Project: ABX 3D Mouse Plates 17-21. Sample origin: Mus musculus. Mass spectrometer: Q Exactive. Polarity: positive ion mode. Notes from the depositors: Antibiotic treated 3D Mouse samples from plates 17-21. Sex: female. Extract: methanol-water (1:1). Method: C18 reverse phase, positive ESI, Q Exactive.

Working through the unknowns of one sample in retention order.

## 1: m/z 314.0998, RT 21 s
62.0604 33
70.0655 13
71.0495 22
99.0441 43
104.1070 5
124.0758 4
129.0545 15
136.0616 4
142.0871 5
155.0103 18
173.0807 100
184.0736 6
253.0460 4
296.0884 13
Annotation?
Ion formula probably C10H21NO8P+. Estimated probability 0.73.
Peaks: 296.0884 = C10H19NO7P+ (loss of H2O); 184.0736 = C5H15NO4P+; 173.0807 = C8H13O4+; 155.0103 = C3H8O5P+; 142.0871 = C7H12NO2+; 129.0545 = C6H9O3+; 124.0758 = C7H10NO+; 104.1070 = C5H14NO+; 99.0441 = C5H7O2+; 71.0495 = C4H7O+; 70.0655 = C4H8N+; 62.0604 = C2H8NO+

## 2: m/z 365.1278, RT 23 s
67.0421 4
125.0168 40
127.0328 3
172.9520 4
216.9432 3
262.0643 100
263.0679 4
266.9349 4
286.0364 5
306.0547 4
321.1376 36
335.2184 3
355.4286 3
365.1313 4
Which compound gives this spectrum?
Ion formula probably C16H21N4O4S+. This ion alone may not settle the call. Estimated probability 0.59.
Peaks: 365.1313 = C16H21N4O4S+ precursor; 321.1376 = C15H21N4O2S+ (loss of CO2); 262.0643 = C12H12N3O2S+; 125.0168 = C5H5N2S+

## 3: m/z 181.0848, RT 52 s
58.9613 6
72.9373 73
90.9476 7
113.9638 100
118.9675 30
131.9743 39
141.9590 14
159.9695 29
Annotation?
Reads as inorganic or metal-containing ion. Estimated probability 0.80.

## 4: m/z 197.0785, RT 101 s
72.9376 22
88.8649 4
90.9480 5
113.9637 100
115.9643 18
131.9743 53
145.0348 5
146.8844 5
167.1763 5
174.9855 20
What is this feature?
Reads as inorganic or metal-containing ion. Estimated probability 0.80.

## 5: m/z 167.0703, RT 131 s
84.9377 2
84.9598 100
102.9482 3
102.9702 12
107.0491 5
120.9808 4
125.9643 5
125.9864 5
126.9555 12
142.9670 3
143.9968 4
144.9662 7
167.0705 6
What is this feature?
Likely calcium adduct ion: CaC3H15N2O3+. Estimated probability 0.61.

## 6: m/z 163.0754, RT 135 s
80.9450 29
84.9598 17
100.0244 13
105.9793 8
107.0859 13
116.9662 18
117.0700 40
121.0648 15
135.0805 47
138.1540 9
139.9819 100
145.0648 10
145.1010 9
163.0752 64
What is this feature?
Composition C10H11O2+; not identified further.

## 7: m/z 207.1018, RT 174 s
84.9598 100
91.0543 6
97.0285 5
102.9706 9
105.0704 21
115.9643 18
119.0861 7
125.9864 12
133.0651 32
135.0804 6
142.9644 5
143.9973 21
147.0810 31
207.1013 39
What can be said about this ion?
Ion formula probably C12H15O3+. The call may need more than this one scan. Much of the strong signal is not assigned to this ion.

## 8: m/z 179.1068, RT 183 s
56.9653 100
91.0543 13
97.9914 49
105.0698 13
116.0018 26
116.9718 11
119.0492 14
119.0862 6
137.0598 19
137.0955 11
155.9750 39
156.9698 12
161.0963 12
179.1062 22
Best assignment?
Ion formula probably C11H15O2+. This scan alone may not settle the call. Much of the strong signal is not assigned to this ion.

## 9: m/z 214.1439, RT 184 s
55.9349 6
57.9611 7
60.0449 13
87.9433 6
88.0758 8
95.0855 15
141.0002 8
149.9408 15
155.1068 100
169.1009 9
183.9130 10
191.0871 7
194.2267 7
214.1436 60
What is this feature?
Ion formula probably C11H20NO3+. Estimated probability 0.75.
Peaks: 214.1436 = C11H20NO3+ precursor; 155.1068 = C9H15O2+ (loss of C2H5NO); 95.0855 = C7H11+; 88.0758 = C4H10NO+; 60.0449 = C2H6NO+

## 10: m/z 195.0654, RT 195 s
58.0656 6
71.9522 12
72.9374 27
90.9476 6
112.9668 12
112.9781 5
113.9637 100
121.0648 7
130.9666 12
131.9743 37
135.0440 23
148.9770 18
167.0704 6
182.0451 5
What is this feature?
Ion formula probably C10H11O4+. Much of the strong signal is not assigned to this ion.

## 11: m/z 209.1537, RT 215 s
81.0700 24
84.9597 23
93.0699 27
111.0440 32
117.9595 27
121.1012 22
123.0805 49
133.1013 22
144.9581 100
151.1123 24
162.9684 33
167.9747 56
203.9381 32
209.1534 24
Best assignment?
Ion formula probably C13H21O2+. Possibly formed in the source.

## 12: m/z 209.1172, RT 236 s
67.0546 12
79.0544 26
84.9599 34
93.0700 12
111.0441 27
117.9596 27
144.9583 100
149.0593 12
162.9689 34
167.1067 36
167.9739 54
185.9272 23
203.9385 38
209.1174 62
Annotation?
Ion formula probably C12H17O3+. Much of the strong signal is not assigned to this ion.

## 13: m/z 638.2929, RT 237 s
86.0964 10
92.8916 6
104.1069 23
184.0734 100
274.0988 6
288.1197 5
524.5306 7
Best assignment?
Tentative formulas, best first: C33H45NNaO10+, score 0.43. Fragments with one fitting formula: 104.1069 C5H14NO+, 86.0964 C5H12N+. Commonly read as 104.1069 (choline), though other structures fit.

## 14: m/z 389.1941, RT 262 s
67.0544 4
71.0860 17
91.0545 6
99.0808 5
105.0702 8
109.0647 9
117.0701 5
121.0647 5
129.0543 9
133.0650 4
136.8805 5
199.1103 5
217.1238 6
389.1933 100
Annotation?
Fragments with one fitting formula: 129.0543 C6H9O3+, 121.0647 C8H9O+, 117.0701 C9H9+, 109.0647 C7H9O+, 105.0702 C8H9+, 99.0808 C6H11O+, 91.0545 C7H7+, 71.0860 C5H11+, 67.0544 C5H7+. Commonly read as 91.0545 (benzyl or tropylium), though other structures fit.

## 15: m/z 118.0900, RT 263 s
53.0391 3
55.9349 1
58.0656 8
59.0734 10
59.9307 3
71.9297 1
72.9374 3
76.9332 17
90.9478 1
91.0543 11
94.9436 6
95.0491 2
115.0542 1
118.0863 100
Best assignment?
Not annotated.
